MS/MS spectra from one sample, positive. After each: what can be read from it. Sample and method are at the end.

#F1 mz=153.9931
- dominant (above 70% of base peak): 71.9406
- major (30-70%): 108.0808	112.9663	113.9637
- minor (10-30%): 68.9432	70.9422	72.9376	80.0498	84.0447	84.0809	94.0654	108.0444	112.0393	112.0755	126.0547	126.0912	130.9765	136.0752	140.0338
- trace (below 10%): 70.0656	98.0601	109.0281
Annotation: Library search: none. Formula: undetermined. It comes off at 2.1 min.

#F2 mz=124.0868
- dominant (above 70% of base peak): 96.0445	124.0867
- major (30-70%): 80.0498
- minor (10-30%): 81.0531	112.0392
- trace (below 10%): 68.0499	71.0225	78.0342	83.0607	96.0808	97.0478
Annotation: C6H10N3+; most likely C6H9N3 as [M+H]+. No structure assigned. It comes off at 2.1 min.

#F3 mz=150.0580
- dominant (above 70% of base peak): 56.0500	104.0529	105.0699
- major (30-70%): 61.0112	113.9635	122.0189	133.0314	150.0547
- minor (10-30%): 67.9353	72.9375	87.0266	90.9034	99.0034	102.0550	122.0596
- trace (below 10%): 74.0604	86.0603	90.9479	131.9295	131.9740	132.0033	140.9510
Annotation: [M+H]+ of C5H11NO2S; best candidate, uncertain: Methionine, CSCCC(N)C(=O)O. Class: Carboxylic acids and derivatives. (p = 0.53). It comes off at 2.2 min.
Peaks:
- 133.0314 = C5H9O2S+
- 104.0529 = C4H10NS+
- 102.0550 = C4H8NO2+
- 87.0266 = C4H7S+
- 86.0603 = C4H8NO+
- 74.0604 = C3H8NO+
- 61.0112 = C2H5S+
- 56.0500 = C3H6N+
Chance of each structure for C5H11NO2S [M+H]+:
- 0.53 Methionine, CSCCC(N)C(=O)O
- 0.47 other

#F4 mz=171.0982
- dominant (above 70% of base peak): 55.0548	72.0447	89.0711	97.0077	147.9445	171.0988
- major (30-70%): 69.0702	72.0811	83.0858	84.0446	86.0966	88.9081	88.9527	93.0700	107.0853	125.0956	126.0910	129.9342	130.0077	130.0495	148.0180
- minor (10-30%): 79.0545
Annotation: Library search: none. Formula: undetermined. It comes off at 2.2 min.

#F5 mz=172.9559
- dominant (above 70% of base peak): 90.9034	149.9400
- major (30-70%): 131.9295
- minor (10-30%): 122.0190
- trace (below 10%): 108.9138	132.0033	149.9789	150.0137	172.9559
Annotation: Likely inorganic or metal-containing ion. (p = 0.80). It comes off at 2.2 min.

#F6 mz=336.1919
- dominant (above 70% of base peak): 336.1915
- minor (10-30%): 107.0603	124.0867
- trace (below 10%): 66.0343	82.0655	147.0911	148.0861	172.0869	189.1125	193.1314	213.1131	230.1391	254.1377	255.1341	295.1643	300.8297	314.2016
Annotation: C18H22N7+; most likely C18H21N7 as [M+H]+. No structure assigned. (p = 0.85). It comes off at 2.2 min.
Peaks:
- 336.1915 = C18H22N7+ precursor
- 255.1341 = C13H15N6+
- 230.1391 = C12H16N5+
- 213.1131 = C12H13N4+
- 189.1125 = C10H13N4+
- 172.0869 = C10H10N3+
- 148.0861 = C8H10N3+
- 147.0911 = C9H11N2+
- 124.0867 = C6H10N3+
- 107.0603 = C6H7N2+
- 82.0655 = C5H8N+
- 66.0343 = C4H4N+

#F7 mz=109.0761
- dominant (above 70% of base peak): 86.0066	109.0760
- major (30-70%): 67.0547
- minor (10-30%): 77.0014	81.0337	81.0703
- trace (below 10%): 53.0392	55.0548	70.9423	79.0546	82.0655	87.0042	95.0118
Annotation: C6H9N2+; most likely C6H8N2 as [M+H]+. No structure assigned. It comes off at 2.3 min.

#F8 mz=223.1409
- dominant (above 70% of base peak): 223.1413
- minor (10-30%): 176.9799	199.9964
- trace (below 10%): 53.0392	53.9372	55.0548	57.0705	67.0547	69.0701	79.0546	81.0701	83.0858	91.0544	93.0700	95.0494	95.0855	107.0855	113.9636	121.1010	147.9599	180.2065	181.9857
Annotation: Ion formula C10H20N2NaO2+; adduct and structure open. Another ion of the same compound would help confirm this. (p = 0.91). It comes off at 2.3 min.
Peaks:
- 223.1413 = C10H20N2NaO2+ precursor
- 121.1010 = C9H13+
- 107.0855 = C8H11+
- 95.0855 = C7H11+
- 95.0494 = C6H7O+
- 93.0700 = C7H9+
- 91.0544 = C7H7+
- 83.0858 = C6H11+
- 81.0701 = C6H9+
- 79.0546 = C6H7+
- 69.0701 = C5H9+
- 67.0547 = C5H7+
- 57.0705 = C4H9+
- 55.0548 = C4H7+
- 53.0392 = C4H5+

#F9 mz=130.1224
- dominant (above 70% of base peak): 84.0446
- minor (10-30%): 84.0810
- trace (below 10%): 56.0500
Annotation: Tentative composition C7H16NO+. Much of the strong signal is not assigned to this ion. It comes off at 2.3 min.

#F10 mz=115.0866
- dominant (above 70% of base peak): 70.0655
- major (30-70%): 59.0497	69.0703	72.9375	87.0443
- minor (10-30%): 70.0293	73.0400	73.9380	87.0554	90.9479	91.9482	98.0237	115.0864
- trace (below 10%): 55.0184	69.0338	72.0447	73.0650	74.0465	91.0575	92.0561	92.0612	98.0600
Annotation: C5H11N2O+; most likely C5H10N2O as [M+H]+. No structure assigned. It comes off at 2.3 min.

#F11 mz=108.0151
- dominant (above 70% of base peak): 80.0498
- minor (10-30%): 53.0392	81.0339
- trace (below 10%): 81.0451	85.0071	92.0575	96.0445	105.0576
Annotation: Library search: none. Formula: undetermined. It comes off at 2.3 min.

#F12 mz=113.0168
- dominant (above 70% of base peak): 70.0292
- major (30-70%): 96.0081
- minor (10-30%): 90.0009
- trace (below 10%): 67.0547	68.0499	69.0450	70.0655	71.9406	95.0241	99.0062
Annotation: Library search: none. Formula: undetermined. It comes off at 2.3 min.

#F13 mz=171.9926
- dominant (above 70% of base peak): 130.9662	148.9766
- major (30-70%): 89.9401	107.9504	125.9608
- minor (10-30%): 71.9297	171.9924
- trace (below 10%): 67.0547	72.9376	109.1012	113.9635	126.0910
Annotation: Likely inorganic or metal-containing ion. (p = 0.80). It comes off at 2.3 min.

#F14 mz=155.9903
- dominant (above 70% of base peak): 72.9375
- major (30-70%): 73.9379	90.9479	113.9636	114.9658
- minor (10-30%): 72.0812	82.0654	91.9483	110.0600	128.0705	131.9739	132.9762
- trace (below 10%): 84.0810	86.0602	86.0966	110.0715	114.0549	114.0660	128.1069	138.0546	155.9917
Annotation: Likely inorganic or metal-containing ion. (p = 0.80). It comes off at 2.3 min.

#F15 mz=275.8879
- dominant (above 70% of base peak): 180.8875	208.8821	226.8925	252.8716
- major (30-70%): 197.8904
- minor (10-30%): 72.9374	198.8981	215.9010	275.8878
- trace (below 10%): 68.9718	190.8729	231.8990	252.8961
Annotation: Likely inorganic or metal-containing ion. (p = 0.80). It comes off at 2.3 min.

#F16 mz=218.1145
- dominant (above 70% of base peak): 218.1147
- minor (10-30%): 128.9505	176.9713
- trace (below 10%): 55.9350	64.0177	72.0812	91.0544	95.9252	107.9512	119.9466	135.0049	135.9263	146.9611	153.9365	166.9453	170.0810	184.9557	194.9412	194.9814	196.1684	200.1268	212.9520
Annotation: Ion formula C11H17NNaO2+; adduct and structure open. Another ion of the same compound would help confirm this. It comes off at 2.4 min.

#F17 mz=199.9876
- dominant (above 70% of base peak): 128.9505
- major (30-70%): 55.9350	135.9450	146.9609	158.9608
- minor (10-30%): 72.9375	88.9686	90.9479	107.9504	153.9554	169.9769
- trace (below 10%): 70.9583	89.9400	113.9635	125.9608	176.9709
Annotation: Likely inorganic or metal-containing ion. (p = 0.80). It comes off at 2.4 min.

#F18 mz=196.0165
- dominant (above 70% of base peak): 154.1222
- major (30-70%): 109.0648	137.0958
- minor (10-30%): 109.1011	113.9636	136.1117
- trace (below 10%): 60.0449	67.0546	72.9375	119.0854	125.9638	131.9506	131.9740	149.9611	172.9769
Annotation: Likely inorganic or metal-containing ion. This scan alone may not settle the call. (p = 0.78). It comes off at 2.4 min.

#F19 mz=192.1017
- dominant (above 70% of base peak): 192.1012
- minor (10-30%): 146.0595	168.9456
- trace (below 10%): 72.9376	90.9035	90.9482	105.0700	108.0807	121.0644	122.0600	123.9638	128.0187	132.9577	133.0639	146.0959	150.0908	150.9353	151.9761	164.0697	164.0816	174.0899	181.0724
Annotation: Ion formula C11H14NO2+; adduct and structure open. It comes off at 2.4 min.

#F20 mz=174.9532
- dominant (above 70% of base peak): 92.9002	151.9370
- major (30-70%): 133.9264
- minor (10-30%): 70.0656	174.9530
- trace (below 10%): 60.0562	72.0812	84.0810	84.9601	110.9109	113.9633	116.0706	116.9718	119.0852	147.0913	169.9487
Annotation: Likely inorganic or metal-containing ion. (p = 0.80). It comes off at 2.4 min.

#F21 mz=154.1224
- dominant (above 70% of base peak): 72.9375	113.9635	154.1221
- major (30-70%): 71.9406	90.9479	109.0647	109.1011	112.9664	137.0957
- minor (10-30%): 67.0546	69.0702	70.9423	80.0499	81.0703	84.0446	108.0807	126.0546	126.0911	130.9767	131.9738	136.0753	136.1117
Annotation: Ion formula C9H16NO+; adduct and structure open. It comes off at 2.4 min.

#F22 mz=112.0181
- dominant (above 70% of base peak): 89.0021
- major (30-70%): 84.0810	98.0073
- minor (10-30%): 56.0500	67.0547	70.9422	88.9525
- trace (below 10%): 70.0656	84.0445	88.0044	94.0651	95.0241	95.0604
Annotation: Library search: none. Formula: undetermined. It comes off at 2.4 min.

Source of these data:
MS platform: Q Exactive Plus
Preparation in this study: Standard at 10 uM in 100% LC-MS-grade methanol, run on a C8 column, Q Exactive Plus.
Material: octadecenamide
Run type: standard
Dose: 10 uM
Method: C8 column, Q Exactive Plus
Extract: 100% LC-MS-grade methanol
Project: Wildling Project Octadecenamide Standard
MassIVE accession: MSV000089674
